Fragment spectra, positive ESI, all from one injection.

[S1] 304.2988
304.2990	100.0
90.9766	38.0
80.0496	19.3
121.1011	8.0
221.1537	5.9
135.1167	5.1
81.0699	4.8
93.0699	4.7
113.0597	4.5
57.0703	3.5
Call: Composition C21H38N+; not identified further. A better scan would help confirm this. Elutes at 463 s.

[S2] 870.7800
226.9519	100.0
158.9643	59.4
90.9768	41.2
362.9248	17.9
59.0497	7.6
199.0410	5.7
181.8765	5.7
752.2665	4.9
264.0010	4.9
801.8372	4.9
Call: Reads as salt cluster ion (C9H8O17F12P2Na5K2+). Elutes at 567 s.

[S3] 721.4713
343.2221	100.0
89.0597	46.0 [C4H9O2+]
59.0496	38.4 [C3H7O+]
721.4694	27.9 [precursor]
133.0858	19.5 [C6H13O3+]
73.0286	17.1 [C3H5O2+]
344.2256	10.4
87.0442	9.7 [C4H7O2+]
117.0910	9.5 [C6H13O2+]
140.0527	8.4
Call: Likely formula C35H70O13 ([M+Na]+, ion C35H70NaO13+). Another ion of the same compound would help confirm this. Elutes at 423 s.

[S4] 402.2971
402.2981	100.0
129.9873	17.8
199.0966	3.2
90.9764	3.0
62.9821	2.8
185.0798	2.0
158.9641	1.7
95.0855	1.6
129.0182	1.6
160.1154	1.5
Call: Low-mass fragments fit 95.0855 C7H11+. Elutes at 440 s.

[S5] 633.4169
89.0597	100.0 [C4H9O2+]
59.0496	98.1 [C3H7O+]
633.4157	77.8 [precursor]
133.0858	53.4 [C6H13O3+]
73.0286	34.4 [C3H5O2+]
87.0442	33.4 [C4H7O2+]
102.0673	19.3
117.0908	18.6 [C6H13O2+]
57.0339	18.2 [C3H5O+]
177.1119	18.1 [C8H17O4+]
Call: Likely formula C31H62O11 ([M+Na]+, ion C31H62NaO11+). Another ion of the same compound would help confirm this. Elutes at 431 s.

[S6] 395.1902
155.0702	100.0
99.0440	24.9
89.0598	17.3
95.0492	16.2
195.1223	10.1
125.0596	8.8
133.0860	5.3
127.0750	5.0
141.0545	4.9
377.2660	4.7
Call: Ranked ion formulas (unconfirmed): C17H31O10+ (score 0.81, explains 90%). Top candidate: [M+H]+ of C17H30O10. If C17H31O10+: assigned ions: 195.1223 C8H19O5+, 155.0702 C8H11O3+, 141.0545 C7H9O3+, 133.0860 C6H13O3+, 127.0750 C7H11O2+, 125.0596 C7H9O2+, 99.0440 C5H7O2+, 95.0492 C6H7O+, 89.0598 C4H9O2+. Elutes at 440 s.

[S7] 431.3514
151.0753	100.0 [C9H11O2+]
90.9766	36.3
158.9641	27.6
226.9514	22.9
431.3521	20.4 [precursor]
191.1067	10.2 [C12H15O2+]
221.1175	8.8 [C13H17O3+]
177.0909	7.2 [C11H13O2+]
203.1064	6.7 [C13H15O2+]
231.1378	6.0 [C15H19O2+]
Call: Likely formula C28H46O3 ([M+H]+, ion C28H47O3+). Elutes at 434 s.

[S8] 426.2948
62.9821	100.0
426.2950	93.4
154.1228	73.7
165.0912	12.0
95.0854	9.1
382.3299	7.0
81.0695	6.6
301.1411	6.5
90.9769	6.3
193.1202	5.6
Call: Low-mass fragments fit 154.1228 C9H16NO+, 95.0854 C7H11+, 81.0695 C6H9+. Elutes at 468 s.

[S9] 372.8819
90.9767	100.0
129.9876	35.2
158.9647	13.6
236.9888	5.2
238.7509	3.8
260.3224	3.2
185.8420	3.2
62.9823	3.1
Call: Likely inorganic or metal-containing ion. Elutes at 548 s.

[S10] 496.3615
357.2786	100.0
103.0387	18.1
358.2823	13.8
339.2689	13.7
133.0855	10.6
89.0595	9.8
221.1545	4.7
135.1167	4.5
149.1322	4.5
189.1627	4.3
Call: Low-mass fragments fit 103.0387 C4H7O3+, 89.0595 C4H9O2+. Elutes at 435 s.

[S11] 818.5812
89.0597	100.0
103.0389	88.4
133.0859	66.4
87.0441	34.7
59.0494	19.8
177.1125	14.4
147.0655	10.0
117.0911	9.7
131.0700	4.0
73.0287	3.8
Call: Low-mass fragments fit 133.0859 C6H13O3+, 117.0911 C6H13O2+, 103.0389 C4H7O3+, 89.0597 C4H9O2+, 87.0441 C4H7O2+, 59.0494 C3H7O+. Often a marker: 133.0859 (polyethylene glycol unit), 89.0597 (polyethylene glycol unit); isomers are possible. Elutes at 448 s.

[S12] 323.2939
62.0604	100.0
95.0855	27.0 [C7H11+]
71.0858	25.5 [C5H11+]
57.0703	24.2 [C4H9+]
83.0857	23.4 [C6H11+]
69.0701	23.3 [C5H9+]
97.1011	19.1 [C7H13+]
109.1012	17.0 [C8H13+]
179.1431	15.4 [C12H19O+]
81.0702	13.3 [C6H9+]
Call: Composition C21H39O2+; not identified further. Elutes at 420 s.

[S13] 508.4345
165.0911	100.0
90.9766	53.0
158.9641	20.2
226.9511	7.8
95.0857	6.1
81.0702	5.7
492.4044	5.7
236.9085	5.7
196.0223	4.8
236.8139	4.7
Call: Low-mass fragments fit 95.0857 C7H11+, 81.0702 C6H9+. Elutes at 427 s.

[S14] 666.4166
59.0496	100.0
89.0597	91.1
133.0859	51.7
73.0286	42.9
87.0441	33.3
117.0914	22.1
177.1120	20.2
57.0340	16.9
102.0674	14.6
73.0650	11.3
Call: Low-mass fragments fit 133.0859 C6H13O3+, 117.0914 C6H13O2+, 89.0597 C4H9O2+, 87.0441 C4H7O2+, 73.0650 C4H9O+, 73.0286 C3H5O2+, 59.0496 C3H7O+, 57.0340 C3H5O+. Often a marker: 133.0859 (polyethylene glycol unit), 89.0597 (polyethylene glycol unit); isomers are possible. Elutes at 447 s.

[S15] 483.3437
483.3440	100.0 [precursor]
89.0597	28.5
133.0858	16.2
283.1740	11.0
319.2593	10.0 [C19H36NaO2+]
177.1121	4.4
90.9765	3.4
284.1783	3.2
156.0112	2.0
90.0631	1.6
Call: Best ion formula, uncertain: C29H48NaO4+. The call may need more than this one scan. Elutes at 434 s.

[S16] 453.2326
154.1226	100.0
155.0702	95.9 [C8H11O3+]
99.0440	46.3 [C5H7O2+]
141.0544	41.6 [C7H9O3+]
73.0649	33.7 [C4H9O+]
173.0809	30.4 [C8H13O4+]
101.0593	27.4 [C5H9O2+]
95.0491	25.7 [C6H7O+]
125.0599	23.6 [C7H9O2+]
413.2668	21.4
Call: Likely formula C20H36O11 ([M+H]+, ion C20H37O11+). Elutes at 416 s.

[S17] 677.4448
59.0496	100.0 [C3H7O+]
89.0597	75.4 [C4H9O2+]
677.4443	47.9 [precursor]
133.0858	44.0 [C6H13O3+]
73.0286	35.4 [C3H5O2+]
87.0441	30.0 [C4H7O2+]
57.0339	20.9 [C3H5O+]
177.1118	19.3 [C8H17O4+]
117.0909	18.4 [C6H13O2+]
73.0651	15.0 [C4H9O+]
Call: Likely formula C33H66O12 ([M+Na]+, ion C33H66NaO12+). Another ion of the same compound would help confirm this. Elutes at 429 s.

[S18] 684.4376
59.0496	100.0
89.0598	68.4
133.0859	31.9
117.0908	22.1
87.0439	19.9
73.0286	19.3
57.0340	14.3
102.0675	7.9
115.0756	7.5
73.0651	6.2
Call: Low-mass fragments fit 133.0859 C6H13O3+, 115.0756 C6H11O2+, 89.0598 C4H9O2+, 87.0439 C4H7O2+, 73.0651 C4H9O+, 73.0286 C3H5O2+, 59.0496 C3H7O+, 57.0340 C3H5O+. Often a marker: 133.0859 (polyethylene glycol unit), 89.0598 (polyethylene glycol unit); isomers are possible. Elutes at 502 s.

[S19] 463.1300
165.0910	100.0 [C10H13O2+]
89.0595	19.2
225.0429	16.1
103.0389	16.1 [C4H7O3+]
299.0613	9.2
203.1069	8.6
223.0638	7.9
133.0858	5.9
95.0857	5.6 [C7H11+]
97.1005	5.1 [C7H13+]
Call: Composition C23H22F3N2O3S+; not identified further. A better scan would help confirm this. Elutes at 447 s.

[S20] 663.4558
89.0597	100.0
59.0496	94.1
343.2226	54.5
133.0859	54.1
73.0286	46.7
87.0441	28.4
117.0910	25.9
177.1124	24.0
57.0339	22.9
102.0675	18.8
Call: Low-mass fragments fit 133.0859 C6H13O3+, 117.0910 C6H13O2+, 89.0597 C4H9O2+, 87.0441 C4H7O2+, 73.0286 C3H5O2+, 59.0496 C3H7O+, 57.0339 C3H5O+. Often a marker: 133.0859 (polyethylene glycol unit), 89.0597 (polyethylene glycol unit); isomers are possible. Elutes at 426 s.

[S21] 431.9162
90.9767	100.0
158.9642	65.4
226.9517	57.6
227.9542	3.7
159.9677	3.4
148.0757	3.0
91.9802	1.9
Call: Likely inorganic or metal-containing ion. Elutes at 511 s.

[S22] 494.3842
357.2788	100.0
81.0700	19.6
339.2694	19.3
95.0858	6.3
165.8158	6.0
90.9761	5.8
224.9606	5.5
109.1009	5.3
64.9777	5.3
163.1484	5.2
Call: Best ion formula, uncertain: C29H52NO5+. A better scan would help confirm this. Some main peaks are unassigned, so the spectrum may be mixed. Elutes at 452 s.

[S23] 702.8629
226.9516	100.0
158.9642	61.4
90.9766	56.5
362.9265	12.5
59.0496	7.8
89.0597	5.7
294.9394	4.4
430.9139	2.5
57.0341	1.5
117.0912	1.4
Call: Low-mass fragments fit 89.0597 C4H9O2+, 59.0496 C3H7O+. Elutes at 512 s.

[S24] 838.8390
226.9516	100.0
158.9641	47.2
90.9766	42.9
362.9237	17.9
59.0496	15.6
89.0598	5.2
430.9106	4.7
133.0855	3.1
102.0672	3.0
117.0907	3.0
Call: Low-mass fragments fit 89.0598 C4H9O2+, 59.0496 C3H7O+. Elutes at 472 s.

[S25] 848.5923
103.0389	100.0 [C4H7O3+]
89.0597	59.0 [C4H9O2+]
71.0858	35.2 [C5H11+]
59.0497	29.1 [C3H7O+]
133.0860	29.0 [C6H13O3+]
87.0442	27.0 [C4H7O2+]
57.0704	22.7 [C4H9+]
85.1012	17.6 [C6H13+]
117.0908	11.8 [C6H13O2+]
73.0651	10.9 [C4H9O+]
Call: Likely formula C41H82O16 ([M+NH4]+, ion C41H86NO16+). Elutes at 422 s.
Chance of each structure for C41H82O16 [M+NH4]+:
0.09 CCCCCCCCCCCCCOCCOCCOCCOCCOCCOCCOCCOCCOCCOCCOCCOCCOCCOCC(=O)O (in silico)
0.03 CCCCCCCCCCCCCOC(=O)COCCOCCOCCOCCOCCOCCOCCOCCOCCOCCOCCOCCOCCO (in silico)
0.88 not listed

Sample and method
Species: Homo sapiens
MS platform: Q Exactive
Preparation in this study: Fecal samples (200 mg in 1 ml) extracted and analysed by C18 reversed-phase UHPLC on a Thermo Q Exactive in positive mode.
Study design: Human stool samples were stored either dry or in buffer to optimise fecal metabolomics sample handling. Paired samples from the same specimens were compared between the two storage conditions, alongside blanks, washes and standard mixes.
Treatment: stored dry (no buffer)
Material: stool
Method: C18 RP UHPLC positive, Q Exactive
Dataset: Neurogerm Core buffer-stored samples.
Tags: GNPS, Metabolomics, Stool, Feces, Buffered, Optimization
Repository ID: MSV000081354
